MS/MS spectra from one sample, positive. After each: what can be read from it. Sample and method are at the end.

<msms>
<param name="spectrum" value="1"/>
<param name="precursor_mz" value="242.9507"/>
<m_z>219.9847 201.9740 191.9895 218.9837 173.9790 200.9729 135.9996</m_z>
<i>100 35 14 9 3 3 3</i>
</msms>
Likely inorganic or metal-containing ion. (p = 0.80). Retention 0.6 min.

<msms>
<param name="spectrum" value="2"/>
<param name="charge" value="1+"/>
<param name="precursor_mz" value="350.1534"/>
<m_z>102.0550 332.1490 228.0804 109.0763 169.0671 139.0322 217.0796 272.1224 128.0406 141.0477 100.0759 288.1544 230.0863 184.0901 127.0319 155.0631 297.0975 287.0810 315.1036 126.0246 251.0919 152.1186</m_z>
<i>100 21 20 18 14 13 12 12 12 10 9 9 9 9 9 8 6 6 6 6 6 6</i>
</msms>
Ranked ion formulas (unconfirmed): C17H24N3O3S+ (66% of fragment height). The first would be C17H23N3O3S as [M+H]+. Assuming C17H24N3O3S+: fragments: 272.1224 C15H18N3S+, 228.0804 C9H14N3O2S+, 217.0796 C12H13N2S+, 184.0901 C8H14N3S+, 155.0631 C7H11N2S+, 152.1186 C8H14N3+, 141.0477 C6H9N2S+, 139.0322 C6H7N2S+, 127.0319 C5H7N2S+, 109.0763 C6H9N2+, 102.0550 C4H8NO2+, 100.0759 C5H10NO+. Retention 1.6 min.

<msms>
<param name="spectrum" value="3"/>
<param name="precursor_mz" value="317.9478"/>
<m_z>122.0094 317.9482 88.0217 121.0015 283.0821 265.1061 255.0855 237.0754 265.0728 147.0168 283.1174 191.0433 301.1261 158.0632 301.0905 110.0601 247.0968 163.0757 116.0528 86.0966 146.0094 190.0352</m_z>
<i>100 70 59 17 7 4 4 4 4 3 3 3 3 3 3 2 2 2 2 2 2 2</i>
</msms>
No annotation. Retention 1.7 min.

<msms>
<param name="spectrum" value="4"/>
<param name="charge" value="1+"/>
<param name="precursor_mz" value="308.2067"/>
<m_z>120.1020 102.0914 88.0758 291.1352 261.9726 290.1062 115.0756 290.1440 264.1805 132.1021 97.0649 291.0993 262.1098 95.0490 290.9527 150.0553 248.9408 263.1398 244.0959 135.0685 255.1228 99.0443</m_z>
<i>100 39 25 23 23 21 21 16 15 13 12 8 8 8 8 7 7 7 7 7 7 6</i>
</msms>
Ranked ion formulas (unconfirmed): C14H30NO6+ (53% of fragment height). By mass alone: 132.1021 C6H14NO2+, 120.1020 C5H14NO2+, 115.0756 C6H11O2+, 102.0914 C5H12NO+, 99.0443 C5H7O2+, 97.0649 C6H9O+, 95.0490 C6H7O+, 88.0758 C4H10NO+. Retention 2.3 min.

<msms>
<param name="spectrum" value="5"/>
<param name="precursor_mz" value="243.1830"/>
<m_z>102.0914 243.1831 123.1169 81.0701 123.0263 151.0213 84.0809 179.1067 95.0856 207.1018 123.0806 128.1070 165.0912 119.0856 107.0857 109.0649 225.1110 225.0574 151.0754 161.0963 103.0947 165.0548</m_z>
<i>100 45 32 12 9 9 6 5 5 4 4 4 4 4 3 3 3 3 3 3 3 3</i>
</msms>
By mass alone: 123.1169 C9H15+, 102.0914 C5H12NO+, 84.0809 C5H10N+, 81.0701 C6H9+. Retention 4.3 min.

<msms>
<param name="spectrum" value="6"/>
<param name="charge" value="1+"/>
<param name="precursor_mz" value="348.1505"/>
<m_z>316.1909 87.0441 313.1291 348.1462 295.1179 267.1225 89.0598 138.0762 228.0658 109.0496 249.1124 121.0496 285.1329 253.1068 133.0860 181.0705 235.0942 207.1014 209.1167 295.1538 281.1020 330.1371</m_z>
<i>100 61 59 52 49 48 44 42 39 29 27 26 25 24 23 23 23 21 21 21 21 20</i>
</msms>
By mass alone: 133.0860 C6H13O3+, 121.0496 C4H9O4+, 109.0496 C3H9O4+, 89.0598 C4H9O2+, 87.0441 C4H7O2+. Possible markers: 133.0860 (polyethylene glycol unit), 89.0598 (polyethylene glycol unit). Retention 4.7 min.

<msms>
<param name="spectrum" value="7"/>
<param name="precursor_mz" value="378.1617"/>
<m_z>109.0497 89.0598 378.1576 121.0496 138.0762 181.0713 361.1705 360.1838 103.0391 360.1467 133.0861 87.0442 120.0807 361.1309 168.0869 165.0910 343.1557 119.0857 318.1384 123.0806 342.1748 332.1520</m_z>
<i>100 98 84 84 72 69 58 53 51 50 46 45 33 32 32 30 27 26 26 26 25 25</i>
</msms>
Ranked ion formulas (unconfirmed): C12H28NO12+ (68% of fragment height). By mass alone: 165.0910 C10H13O2+, 133.0861 C6H13O3+, 123.0806 C8H11O+, 121.0496 C4H9O4+, 120.0807 C8H10N+, 119.0857 C9H11+, 109.0497 C3H9O4+, 103.0391 C4H7O3+, 89.0598 C4H9O2+, 87.0442 C4H7O2+. Possible markers: 133.0861 (polyethylene glycol unit), 120.0807 (phenylalanine immonium), 89.0598 (polyethylene glycol unit). Retention 5.1 min.

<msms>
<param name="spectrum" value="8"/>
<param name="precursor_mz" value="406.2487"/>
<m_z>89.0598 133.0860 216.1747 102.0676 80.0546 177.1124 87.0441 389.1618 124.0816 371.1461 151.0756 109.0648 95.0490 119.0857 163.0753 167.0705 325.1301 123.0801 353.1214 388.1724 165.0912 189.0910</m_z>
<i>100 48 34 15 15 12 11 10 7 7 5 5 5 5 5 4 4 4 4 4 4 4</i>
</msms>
By mass alone: 151.0756 C9H11O2+, 133.0860 C6H13O3+, 89.0598 C4H9O2+, 87.0441 C4H7O2+. Possible markers: 133.0860 (polyethylene glycol unit), 89.0598 (polyethylene glycol unit). Retention 5.3 min.

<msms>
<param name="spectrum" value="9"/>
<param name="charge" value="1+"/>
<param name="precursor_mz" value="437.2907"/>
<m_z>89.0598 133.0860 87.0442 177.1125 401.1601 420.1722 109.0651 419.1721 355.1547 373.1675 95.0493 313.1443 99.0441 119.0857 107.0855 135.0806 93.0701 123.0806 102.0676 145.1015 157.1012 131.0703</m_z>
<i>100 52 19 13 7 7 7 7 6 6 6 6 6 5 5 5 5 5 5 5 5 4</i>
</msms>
Ranked ion formulas (unconfirmed): C25H41O6+ (76% of fragment height). By mass alone: 133.0860 C6H13O3+, 119.0857 C9H11+, 109.0651 C7H9O+, 107.0855 C8H11+, 99.0441 C5H7O2+, 95.0493 C6H7O+, 89.0598 C4H9O2+, 87.0442 C4H7O2+. Possible markers: 133.0860 (polyethylene glycol unit), 89.0598 (polyethylene glycol unit). Retention 5.3 min.

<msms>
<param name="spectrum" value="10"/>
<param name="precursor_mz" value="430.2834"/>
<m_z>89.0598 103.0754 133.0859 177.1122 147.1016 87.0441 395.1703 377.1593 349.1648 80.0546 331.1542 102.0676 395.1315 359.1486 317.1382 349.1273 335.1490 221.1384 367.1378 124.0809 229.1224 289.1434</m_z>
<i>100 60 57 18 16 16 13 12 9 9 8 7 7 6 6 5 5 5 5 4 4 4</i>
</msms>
By mass alone: 147.1016 C7H15O3+, 133.0859 C6H13O3+, 103.0754 C5H11O2+, 89.0598 C4H9O2+, 87.0441 C4H7O2+. Possible markers: 133.0859 (polyethylene glycol unit), 89.0598 (polyethylene glycol unit). Retention 5.7 min.

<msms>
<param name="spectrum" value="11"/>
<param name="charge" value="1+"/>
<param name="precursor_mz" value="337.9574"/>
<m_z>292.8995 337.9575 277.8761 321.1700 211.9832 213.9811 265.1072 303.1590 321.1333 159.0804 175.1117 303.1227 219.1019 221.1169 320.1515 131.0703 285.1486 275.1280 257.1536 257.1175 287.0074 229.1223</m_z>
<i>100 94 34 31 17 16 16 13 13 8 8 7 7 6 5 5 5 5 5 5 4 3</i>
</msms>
Losses from the precursor: C2H7N to 292.8995. By mass alone: 131.0703 C6H11O3+. Retention 5.8 min.

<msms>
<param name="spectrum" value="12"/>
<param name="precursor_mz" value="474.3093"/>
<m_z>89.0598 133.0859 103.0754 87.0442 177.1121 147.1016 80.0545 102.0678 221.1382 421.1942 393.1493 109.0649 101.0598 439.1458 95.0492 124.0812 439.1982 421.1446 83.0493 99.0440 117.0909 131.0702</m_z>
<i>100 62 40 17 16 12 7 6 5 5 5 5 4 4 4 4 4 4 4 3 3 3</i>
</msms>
By mass alone: 147.1016 C7H15O3+, 133.0859 C6H13O3+, 103.0754 C5H11O2+, 89.0598 C4H9O2+, 87.0442 C4H7O2+. Possible markers: 133.0859 (polyethylene glycol unit), 89.0598 (polyethylene glycol unit). Retention 5.9 min.

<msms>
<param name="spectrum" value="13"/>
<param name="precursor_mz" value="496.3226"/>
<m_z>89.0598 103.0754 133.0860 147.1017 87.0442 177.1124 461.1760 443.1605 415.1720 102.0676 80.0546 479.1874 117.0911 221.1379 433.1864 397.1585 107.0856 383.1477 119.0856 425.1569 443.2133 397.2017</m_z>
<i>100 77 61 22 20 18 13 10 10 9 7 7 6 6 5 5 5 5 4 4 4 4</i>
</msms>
By mass alone: 147.1017 C7H15O3+, 133.0860 C6H13O3+, 117.0911 C6H13O2+, 103.0754 C5H11O2+, 89.0598 C4H9O2+, 87.0442 C4H7O2+. Possible markers: 133.0860 (polyethylene glycol unit), 89.0598 (polyethylene glycol unit). Retention 6.0 min.

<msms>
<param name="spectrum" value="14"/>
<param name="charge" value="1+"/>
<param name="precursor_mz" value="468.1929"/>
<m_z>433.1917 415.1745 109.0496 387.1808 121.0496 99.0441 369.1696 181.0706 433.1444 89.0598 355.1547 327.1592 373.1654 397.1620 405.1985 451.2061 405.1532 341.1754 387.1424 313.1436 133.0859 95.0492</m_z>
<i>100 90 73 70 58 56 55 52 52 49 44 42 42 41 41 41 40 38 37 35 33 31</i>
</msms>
By mass alone: 133.0859 C6H13O3+, 121.0496 C4H9O4+, 109.0496 C3H9O4+, 99.0441 C5H7O2+, 95.0492 C6H7O+, 89.0598 C4H9O2+. Possible markers: 133.0859 (polyethylene glycol unit), 89.0598 (polyethylene glycol unit). Retention 6.2 min.

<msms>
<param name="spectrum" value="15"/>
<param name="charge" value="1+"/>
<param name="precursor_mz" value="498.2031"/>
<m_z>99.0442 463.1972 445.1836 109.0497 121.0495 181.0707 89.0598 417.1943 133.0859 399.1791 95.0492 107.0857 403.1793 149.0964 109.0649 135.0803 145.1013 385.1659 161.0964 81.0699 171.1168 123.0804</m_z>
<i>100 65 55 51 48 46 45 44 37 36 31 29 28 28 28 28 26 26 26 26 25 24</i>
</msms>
By mass alone: 171.1168 C13H15+, 149.0964 C10H13O+, 145.1013 C11H13+, 135.0803 C9H11O+, 133.0859 C6H13O3+, 123.0804 C8H11O+, 121.0495 C4H9O4+, 109.0649 C7H9O+, 109.0497 C3H9O4+, 107.0857 C8H11+, 99.0442 C5H7O2+, 95.0492 C6H7O+, 89.0598 C4H9O2+, 81.0699 C6H9+. Possible markers: 133.0859 (polyethylene glycol unit), 89.0598 (polyethylene glycol unit). Retention 6.5 min.

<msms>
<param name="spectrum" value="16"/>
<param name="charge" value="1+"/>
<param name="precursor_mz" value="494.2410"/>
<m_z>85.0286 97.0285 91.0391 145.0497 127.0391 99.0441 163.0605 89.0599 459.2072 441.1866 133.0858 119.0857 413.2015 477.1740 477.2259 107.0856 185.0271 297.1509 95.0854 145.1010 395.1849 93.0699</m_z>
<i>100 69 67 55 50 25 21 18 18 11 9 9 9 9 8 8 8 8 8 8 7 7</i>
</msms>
Likely formula C22H36O9S ([M+NH4]+, ion C22H40NO9S+). This scan alone may not settle the call. (p = 0.75). Retention 6.5 min.
Assigned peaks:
  185.0271 C8H9O3S+
  163.0605 C6H11O5+
  145.1010 C11H13+
  145.0497 C6H9O4+
  133.0858 C6H13O3+
  127.0391 C6H7O3+
  119.0857 C9H11+
  107.0856 C8H11+
  99.0441 C5H7O2+
  97.0285 C5H5O2+
  95.0854 C7H11+
  93.0699 C7H9+
  91.0391 C3H7O3+
  89.0599 C4H9O2+
  85.0286 C4H5O2+

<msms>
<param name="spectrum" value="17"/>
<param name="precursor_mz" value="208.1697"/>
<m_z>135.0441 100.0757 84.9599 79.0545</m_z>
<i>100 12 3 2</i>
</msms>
Best ion formula, uncertain: C13H22NO+. Retention 7.5 min.

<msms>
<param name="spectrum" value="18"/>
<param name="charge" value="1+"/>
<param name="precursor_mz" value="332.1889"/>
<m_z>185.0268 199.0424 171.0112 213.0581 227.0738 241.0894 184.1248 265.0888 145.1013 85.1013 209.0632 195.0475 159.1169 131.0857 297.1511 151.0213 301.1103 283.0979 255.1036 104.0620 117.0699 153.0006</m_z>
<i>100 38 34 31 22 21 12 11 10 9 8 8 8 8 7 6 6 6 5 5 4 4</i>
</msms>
Best ion formula, uncertain: C16H30NO4S+. Some main peaks are unassigned, so the spectrum may be mixed. Retention 7.5 min.

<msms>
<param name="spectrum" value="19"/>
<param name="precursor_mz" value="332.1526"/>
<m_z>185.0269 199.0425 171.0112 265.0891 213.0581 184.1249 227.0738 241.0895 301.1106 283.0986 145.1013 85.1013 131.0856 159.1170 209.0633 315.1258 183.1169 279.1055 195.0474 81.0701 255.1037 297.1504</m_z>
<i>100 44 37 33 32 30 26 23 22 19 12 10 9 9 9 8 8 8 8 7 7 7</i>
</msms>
Likely formula C15H22O5S ([M+NH4]+, ion C15H26NO5S+). (p = 0.85). Retention 7.5 min.
Assigned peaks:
  315.1258 C15H23O5S+ loss of NH3
  301.1106 C14H21O5S+ loss of CH5N
  279.1055 C15H19O3S+ loss of 2 H2O + NH3
  265.0891 C14H17O3S+ loss of CH9NO2
  241.0895 C12H17O3S+ loss of C3H9NO2
  227.0738 C11H15O3S+
  213.0581 C10H13O3S+
  199.0425 C9H11O3S+
  185.0269 C8H9O3S+
  184.1249 C14H16+•
  183.1169 C14H15+
  171.0112 C7H7O3S+
  159.1170 C12H15+
  145.1013 C11H13+
  131.0856 C10H11+
  85.1013 C6H13+
  81.0701 C6H9+

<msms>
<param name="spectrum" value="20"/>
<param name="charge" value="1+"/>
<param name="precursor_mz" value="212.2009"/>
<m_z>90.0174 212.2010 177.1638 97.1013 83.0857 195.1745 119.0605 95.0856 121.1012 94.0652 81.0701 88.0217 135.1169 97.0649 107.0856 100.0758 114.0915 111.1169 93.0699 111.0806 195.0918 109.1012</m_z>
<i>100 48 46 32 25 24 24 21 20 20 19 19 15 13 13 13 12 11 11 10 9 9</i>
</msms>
The ion is C13H26NO+. (p = 0.99). Retention 7.6 min.
Assigned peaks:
  212.2010 C13H26NO+ precursor
  195.1745 C13H23O+ loss of NH3
  177.1638 C13H21+ loss of H2O + NH3
  135.1169 C10H15+ loss of C3H11NO
  114.0915 C6H12NO+ loss of C7H14
  111.1169 C8H15+
  111.0806 C7H11O+
  109.1012 C8H13+
  107.0856 C8H11+
  100.0758 C5H10NO+
  97.1013 C7H13+
  97.0649 C6H9O+
  95.0856 C7H11+
  94.0652 C6H8N+
  93.0699 C7H9+
  83.0857 C6H11+
  81.0701 C6H9+

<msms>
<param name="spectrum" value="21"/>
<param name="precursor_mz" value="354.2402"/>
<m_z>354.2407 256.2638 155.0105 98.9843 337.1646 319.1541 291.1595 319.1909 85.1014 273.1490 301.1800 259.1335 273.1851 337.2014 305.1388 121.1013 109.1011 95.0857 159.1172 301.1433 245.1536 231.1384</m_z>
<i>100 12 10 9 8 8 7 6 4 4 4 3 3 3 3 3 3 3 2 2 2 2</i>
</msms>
Likely calcium adduct ion: CaC15H37N3O2Na+. (p = 0.51). Retention 8.0 min.

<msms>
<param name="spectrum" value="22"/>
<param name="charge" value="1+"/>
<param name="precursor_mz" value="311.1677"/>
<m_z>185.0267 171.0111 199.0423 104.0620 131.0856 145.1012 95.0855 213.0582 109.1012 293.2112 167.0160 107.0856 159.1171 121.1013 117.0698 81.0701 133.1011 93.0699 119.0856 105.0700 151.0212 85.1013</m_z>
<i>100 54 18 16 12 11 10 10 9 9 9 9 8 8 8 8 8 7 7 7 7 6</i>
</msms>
Ranked ion formulas (unconfirmed): C17H27O3S+ (96% of fragment height). Assuming C17H27O3S+: assigned ions: 213.0582 C10H13O3S+, 199.0423 C9H11O3S+, 185.0267 C8H9O3S+, 171.0111 C7H7O3S+, 167.0160 C8H7O2S+, 159.1171 C12H15+, 151.0212 C8H7OS+, 145.1012 C11H13+, 133.1011 C10H13+, 131.0856 C10H11+, 121.1013 C9H13+, 119.0856 C9H11+, 117.0698 C9H9+, 109.1012 C8H13+, 107.0856 C8H11+, 105.0700 C8H9+, 95.0855 C7H11+, 93.0699 C7H9+, 85.1013 C6H13+, 81.0701 C6H9+. Retention 8.3 min.

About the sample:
Source given for the study: environmental samples
Mass spectrometer: Q Exactive
Study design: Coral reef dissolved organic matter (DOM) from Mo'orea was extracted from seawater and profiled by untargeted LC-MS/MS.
Method: Q Exactive LC-MS/MS, PPL extract
Material: seawater DOM (PPL extract)
Setting: coral reef, Mo'orea
Dataset: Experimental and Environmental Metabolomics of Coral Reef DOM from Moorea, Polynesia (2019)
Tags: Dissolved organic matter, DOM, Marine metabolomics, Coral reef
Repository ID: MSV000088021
